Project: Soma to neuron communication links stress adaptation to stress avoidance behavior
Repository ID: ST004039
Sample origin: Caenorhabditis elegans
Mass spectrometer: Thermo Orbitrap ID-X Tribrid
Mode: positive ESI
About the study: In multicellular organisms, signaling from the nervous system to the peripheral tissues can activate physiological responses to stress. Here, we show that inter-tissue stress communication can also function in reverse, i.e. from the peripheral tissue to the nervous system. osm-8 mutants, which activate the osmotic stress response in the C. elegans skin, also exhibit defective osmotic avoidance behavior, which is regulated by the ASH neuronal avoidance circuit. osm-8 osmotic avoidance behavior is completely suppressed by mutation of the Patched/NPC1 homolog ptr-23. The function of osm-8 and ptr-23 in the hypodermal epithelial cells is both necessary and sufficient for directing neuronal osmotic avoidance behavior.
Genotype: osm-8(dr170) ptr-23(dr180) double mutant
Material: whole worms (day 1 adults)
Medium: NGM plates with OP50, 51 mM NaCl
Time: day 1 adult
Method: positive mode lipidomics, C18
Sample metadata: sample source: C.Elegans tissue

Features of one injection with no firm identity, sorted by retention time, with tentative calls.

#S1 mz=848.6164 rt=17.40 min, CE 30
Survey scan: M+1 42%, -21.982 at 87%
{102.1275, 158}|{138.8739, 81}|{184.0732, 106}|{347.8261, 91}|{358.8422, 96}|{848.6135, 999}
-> Best ion formula, uncertain: C49H87NO8P+.

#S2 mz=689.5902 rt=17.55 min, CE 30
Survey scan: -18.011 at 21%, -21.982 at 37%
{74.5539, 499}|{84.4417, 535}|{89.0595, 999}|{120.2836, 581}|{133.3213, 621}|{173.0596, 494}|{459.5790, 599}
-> Ion formula C43H78NO5+; adduct and structure open. What was isolated is the M+1 isotope of that ion.

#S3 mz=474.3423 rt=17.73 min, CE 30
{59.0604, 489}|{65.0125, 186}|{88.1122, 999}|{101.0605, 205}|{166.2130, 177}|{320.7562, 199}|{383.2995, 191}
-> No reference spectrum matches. No confident formula. Fragments with one fitting formula: 88.1122 C5H14N+, 59.0604 C2H7N2+. The spectrum may be mixed.

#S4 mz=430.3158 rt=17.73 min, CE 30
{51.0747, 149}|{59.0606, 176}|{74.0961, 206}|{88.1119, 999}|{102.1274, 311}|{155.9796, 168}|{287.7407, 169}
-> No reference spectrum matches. Candidate ion formulas, none certain: C23H44NO6+ (55% of fragment height). Fragments with one fitting formula: 102.1274 C6H16N+, 88.1119 C5H14N+, 74.0961 C4H12N+, 59.0606 C2H7N2+. The spectrum may be mixed.

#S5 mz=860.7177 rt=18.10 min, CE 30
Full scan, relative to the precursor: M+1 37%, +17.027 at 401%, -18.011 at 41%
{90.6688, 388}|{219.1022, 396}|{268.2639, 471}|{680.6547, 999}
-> Likely formula C49H97NO10 ([M+H]+, ion C49H98NO10+).

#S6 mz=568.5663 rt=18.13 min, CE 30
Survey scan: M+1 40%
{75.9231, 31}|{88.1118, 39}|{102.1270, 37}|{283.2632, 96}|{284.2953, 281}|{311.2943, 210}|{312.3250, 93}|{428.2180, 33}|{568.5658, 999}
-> Ion formula C36H74NO3+; adduct and structure open. Class: Fatty Acyls. Estimated probability 0.99.
Fragment ions: 568.5658 = precursor | 312.3250 = C20H42NO+ | 311.2943 = C20H39O2+ | 283.2632 = C18H35O2+

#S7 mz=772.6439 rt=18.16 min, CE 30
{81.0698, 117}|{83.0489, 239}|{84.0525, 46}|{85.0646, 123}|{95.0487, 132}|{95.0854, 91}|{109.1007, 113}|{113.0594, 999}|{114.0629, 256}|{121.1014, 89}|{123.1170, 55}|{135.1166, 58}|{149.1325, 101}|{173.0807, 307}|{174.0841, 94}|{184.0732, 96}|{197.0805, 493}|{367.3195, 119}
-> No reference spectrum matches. No confident formula. Fragments with one fitting formula: 173.0807 C8H13O4+, 149.1325 C11H17+, 135.1166 C10H15+, 123.1170 C9H15+, 121.1014 C9H13+, 113.0594 C6H9O2+, 109.1007 C8H13+, 95.0854 C7H11+, 95.0487 C6H7O+, 85.0646 C5H9O+, 83.0489 C5H7O+, 81.0698 C6H9+.

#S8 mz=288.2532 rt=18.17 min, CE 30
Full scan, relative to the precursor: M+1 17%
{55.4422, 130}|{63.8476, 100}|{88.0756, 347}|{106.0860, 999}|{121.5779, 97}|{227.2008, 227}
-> Lauryl diethanolamide, CCCCCCCCCCCC(=O)N(CCO)CCO or a close isomer (C16H33NO3, [M+H]+). Class: Fatty Acyls. Estimated probability 0.99.
Candidates for C16H33NO3 [M+H]+, with the chance of each: 16% Lauryl diethanolamide, CCCCCCCCCCCC(=O)N(CCO)CCO | 84% not listed
Fragment ions: 227.2008 = C14H27O2+ (C2H7NO lost) | 106.0860 = C4H12NO2+ (C12H22O lost) | 88.0756 = C4H10NO+
